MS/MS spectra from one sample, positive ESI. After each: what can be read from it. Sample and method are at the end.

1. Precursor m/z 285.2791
55.055: 27 C4H7+; 57.070: 100 C4H9+; 69.070: 33 C5H9+; 71.086: 55 C5H11+; 81.070: 17 C6H9+; 83.086: 14 C6H11+; 85.101: 23 C6H13+; 89.060: 18; 95.086: 14 C7H11+; 285.278: 45 C18H37O2+ precursor
Interpretation: Tentatively stearic acid, CCCCCCCCCCCCCCCCCC(=O)O or a related isomer (C18H36O2, [M+H]+). Class: Fatty Acyls. RT 1.0 min.
Chance of each structure for C18H36O2 [M+H]+: stearic acid, CCCCCCCCCCCCCCCCCC(=O)O 0.52; ethyl hexadecanoate, CCCCCCCCCCCCCCCC(=O)OCC 0.06; not listed 0.42

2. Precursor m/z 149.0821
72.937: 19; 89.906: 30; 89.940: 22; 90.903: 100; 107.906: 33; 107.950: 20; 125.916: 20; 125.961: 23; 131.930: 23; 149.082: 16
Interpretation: Tentative composition C7H9N4+. The call may need more than this one scan. Much of the strong signal is not assigned to this ion. RT 1.0 min.

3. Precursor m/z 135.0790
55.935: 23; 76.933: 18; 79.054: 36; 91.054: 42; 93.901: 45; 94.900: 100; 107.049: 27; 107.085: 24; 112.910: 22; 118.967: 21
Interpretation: Tentative composition C9H11O+. Much of the strong signal is not assigned to this ion. RT 1.0 min.

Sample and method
Sample origin: Mus musculus
Mass spectrometer: Q Exactive
Study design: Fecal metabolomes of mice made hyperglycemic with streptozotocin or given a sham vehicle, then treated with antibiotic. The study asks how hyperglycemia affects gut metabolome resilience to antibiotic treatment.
Strain: C57BL/6J
Method: Q Exactive
Material: feces
Data set: Hyperglycemic Gut Antibiotic Resilience
